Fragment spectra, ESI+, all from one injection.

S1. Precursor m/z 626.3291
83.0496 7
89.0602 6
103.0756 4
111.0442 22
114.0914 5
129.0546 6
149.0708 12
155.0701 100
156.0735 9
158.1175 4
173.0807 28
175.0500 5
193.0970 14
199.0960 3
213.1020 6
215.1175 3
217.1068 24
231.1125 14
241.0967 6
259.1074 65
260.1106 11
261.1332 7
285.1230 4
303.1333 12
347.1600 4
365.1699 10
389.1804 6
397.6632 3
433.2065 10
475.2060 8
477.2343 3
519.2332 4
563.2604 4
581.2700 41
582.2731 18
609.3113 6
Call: Ion formula probably C31H44N7O7+. This spectrum alone may not be enough to confirm it. RT 4.2 min.
Annotated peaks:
  83.0496 C5H7O+
  111.0442 C6H7O2+
  114.0914 C6H12NO+
  129.0546 C6H9O3+
  149.0708 C8H9N2O+
  175.0500 C9H7N2O2+
  193.0970 C10H13N2O2+
  213.1020 C13H13N2O+
  231.1125 C13H15N2O2+
  241.0967 C14H13N2O2+
  259.1074 C14H15N2O3+
  563.2604 C29H35N6O6+ loss of C2H9NO
  581.2700 C29H37N6O7+ loss of C2H7N

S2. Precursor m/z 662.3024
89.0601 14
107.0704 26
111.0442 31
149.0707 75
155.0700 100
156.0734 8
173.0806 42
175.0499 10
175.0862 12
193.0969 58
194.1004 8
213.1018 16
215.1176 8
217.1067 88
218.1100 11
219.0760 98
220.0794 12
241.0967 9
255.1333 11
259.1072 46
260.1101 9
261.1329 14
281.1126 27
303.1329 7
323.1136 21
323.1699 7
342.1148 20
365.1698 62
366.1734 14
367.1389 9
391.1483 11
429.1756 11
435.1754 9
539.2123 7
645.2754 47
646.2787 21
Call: Ion formula probably C31H44N5O11+. RT 4.3 min.
Annotated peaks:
  89.0601 C4H9O2+
  107.0704 C4H11O3+
  111.0442 C6H7O2+
  149.0707 C8H9N2O+
  175.0499 C9H7N2O2+
  193.0969 C10H13N2O2+
  213.1018 C13H13N2O+
  215.1176 C13H15N2O+
  219.0760 C11H11N2O3+
  241.0967 C14H13N2O2+
  255.1333 C12H19N2O4+
  259.1072 C14H15N2O3+
  645.2754 C31H41N4O11+ loss of NH3

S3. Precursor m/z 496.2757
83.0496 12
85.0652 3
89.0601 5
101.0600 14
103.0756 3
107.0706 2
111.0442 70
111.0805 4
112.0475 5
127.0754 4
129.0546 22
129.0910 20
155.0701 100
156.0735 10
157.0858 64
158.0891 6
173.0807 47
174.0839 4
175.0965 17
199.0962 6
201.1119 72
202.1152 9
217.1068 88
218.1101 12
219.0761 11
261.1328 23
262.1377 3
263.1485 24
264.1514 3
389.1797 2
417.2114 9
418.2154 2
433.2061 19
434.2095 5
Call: Ion formula probably C22H42NO11+. RT 4.3 min.
Annotated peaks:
  83.0496 C5H7O+
  89.0601 C4H9O2+
  101.0600 C5H9O2+
  111.0442 C6H7O2+
  111.0805 C7H11O+
  129.0546 C6H9O3+
  129.0910 C7H13O2+
  157.0858 C8H13O3+
  175.0965 C8H15O4+
  199.0962 C10H15O4+
  201.1119 C10H17O4+
  217.1068 C10H17O5+
  261.1328 C12H21O6+
  263.1485 C12H23O6+
  417.2114 C20H33O9+ loss of C2H9NO2
  433.2061 C20H33O10+ loss of C2H9NO

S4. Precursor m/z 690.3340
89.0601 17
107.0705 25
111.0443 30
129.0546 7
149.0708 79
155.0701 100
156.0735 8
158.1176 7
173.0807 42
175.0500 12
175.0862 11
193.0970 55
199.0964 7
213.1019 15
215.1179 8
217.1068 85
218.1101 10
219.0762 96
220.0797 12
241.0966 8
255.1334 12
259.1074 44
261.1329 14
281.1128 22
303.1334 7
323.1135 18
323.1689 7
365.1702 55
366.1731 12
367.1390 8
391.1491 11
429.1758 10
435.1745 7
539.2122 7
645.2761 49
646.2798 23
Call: Precursor loses C2H7N to 645.2761. Low-mass fragments fit 107.0705 C4H11O3+, 89.0601 C4H9O2+. Possible markers: 89.0601 (polyethylene glycol unit). No formula scored well. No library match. RT 4.3 min.

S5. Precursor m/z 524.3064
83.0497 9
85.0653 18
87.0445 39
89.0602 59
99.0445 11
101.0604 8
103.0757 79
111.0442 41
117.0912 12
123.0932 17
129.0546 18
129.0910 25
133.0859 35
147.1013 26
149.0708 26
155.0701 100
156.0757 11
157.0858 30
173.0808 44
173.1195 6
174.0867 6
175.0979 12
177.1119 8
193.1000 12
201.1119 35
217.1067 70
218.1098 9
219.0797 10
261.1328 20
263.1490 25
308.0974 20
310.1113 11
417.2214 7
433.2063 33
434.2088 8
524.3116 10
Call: Ion formula probably C24H46NO11+. RT 4.3 min.
Annotated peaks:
  83.0497 C5H7O+
  85.0653 C5H9O+
  87.0445 C4H7O2+
  89.0602 C4H9O2+
  99.0445 C5H7O2+
  101.0604 C5H9O2+
  103.0757 C5H11O2+
  111.0442 C6H7O2+
  117.0912 C6H13O2+
  129.0546 C6H9O3+
  129.0910 C7H13O2+
  133.0859 C6H13O3+
  147.1013 C7H15O3+
  157.0858 C8H13O3+
  175.0979 C8H15O4+
  177.1119 C8H17O4+
  193.1000 C15H13+
  201.1119 C10H17O4+
  217.1067 C10H17O5+
  219.0797 C16H11O+
  261.1328 C12H21O6+
  263.1490 C12H23O6+
  308.0974 C11H18NO9+
  310.1113 C11H20NO9+
  524.3116 C24H46NO11+ precursor

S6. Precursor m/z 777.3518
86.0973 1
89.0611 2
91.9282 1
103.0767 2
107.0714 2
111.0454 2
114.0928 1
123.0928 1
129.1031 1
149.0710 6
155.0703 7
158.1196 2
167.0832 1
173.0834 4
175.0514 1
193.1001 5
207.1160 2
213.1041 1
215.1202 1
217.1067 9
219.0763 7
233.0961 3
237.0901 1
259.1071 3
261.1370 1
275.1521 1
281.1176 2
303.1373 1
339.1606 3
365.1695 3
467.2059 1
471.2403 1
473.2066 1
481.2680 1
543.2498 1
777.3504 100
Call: C36H57O18+; most likely C18H28O9 as [2M+H]+. No structure assigned. This ion alone may not settle the call. RT 4.3 min.
Annotated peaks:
  89.0611 C4H9O2+
  103.0767 C5H11O2+
  107.0714 C4H11O3+
  111.0454 C6H7O2+
  193.1001 C15H13+
  207.1160 C16H15+
  217.1067 C10H17O5+
  233.0961 C17H13O+
  237.0901 C16H13O2+
  275.1521 C13H23O6+
  281.1176 C18H17O3+
  303.1373 C21H19O2+
  339.1606 C21H23O4+
  471.2403 C20H39O12+
  473.2066 C22H33O11+
  481.2680 C22H41O11+
  543.2498 C26H39O12+
  777.3504 C36H57O18+ precursor

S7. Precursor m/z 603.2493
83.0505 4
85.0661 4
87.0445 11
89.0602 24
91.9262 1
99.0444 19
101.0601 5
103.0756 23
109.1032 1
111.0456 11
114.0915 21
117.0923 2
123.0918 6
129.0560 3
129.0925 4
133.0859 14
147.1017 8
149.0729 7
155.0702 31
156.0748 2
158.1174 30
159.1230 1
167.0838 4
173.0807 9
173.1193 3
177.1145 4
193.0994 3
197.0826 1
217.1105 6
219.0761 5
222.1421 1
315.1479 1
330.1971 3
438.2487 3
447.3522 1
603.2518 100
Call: Low-mass fragments fit 129.0925 C7H13O2+, 111.0456 C6H7O2+, 89.0602 C4H9O2+, 87.0445 C4H7O2+, 83.0505 C5H7O+. Possible markers: 89.0602 (polyethylene glycol unit). No formula scored well. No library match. RT 4.3 min.

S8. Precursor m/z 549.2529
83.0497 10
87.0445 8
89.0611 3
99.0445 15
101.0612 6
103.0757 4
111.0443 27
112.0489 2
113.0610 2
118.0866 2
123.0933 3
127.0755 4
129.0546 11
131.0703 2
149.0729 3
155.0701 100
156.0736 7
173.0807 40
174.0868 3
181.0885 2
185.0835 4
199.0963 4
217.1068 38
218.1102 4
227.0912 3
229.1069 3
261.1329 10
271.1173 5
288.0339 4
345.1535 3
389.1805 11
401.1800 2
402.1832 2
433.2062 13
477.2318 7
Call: Low-mass fragments fit 101.0612 C5H9O2+, 87.0445 C4H7O2+. Formula candidates: C25H41O13+ (score 0.49, explains 93%). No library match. RT 4.3 min.

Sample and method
Species: Homo sapiens
Mass spectrometer: Q Exactive
Preparation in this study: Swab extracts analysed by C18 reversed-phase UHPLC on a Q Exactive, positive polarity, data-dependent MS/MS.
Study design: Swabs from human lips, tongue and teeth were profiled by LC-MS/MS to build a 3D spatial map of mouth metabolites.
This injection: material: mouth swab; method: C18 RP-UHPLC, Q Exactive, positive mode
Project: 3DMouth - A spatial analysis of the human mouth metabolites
